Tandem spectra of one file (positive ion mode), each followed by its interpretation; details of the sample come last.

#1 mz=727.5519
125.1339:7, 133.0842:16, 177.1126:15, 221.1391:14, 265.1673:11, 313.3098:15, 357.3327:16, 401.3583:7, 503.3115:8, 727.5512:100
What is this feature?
Ion formula probably C38H79O12+. Another ion of the same compound would help confirm this. RT = 7.9 min

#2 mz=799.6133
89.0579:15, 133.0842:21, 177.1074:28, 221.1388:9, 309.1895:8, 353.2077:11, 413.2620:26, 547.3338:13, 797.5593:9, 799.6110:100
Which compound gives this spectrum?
Ion formula probably C42H87O13+. RT = 8.5 min

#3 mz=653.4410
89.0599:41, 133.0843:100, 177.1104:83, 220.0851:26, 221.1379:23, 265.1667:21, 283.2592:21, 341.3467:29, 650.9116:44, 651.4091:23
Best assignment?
By mass alone: 89.0599 C4H9O2+. Commonly read as 89.0599 (polyethylene glycol unit), though other structures fit. RT = 8.2 min

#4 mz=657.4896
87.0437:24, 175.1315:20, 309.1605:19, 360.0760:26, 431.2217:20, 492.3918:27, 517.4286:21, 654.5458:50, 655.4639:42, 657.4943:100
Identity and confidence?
By mass alone: 87.0437 C4H7O2+. RT = 8.9 min

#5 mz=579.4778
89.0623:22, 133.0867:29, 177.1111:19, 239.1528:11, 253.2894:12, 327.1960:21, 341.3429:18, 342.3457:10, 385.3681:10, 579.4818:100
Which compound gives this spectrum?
Ion formula C32H67O8+; adduct and structure open. A better scan would help confirm this. RT = 8.6 min

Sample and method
Organism: Homo sapiens
MS platform: maXis
Preparation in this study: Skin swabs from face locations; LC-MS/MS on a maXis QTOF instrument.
Sample: material: facial skin swab; time: day 14, 0 hours after use; treatment: Colgate facial cleanser
Study: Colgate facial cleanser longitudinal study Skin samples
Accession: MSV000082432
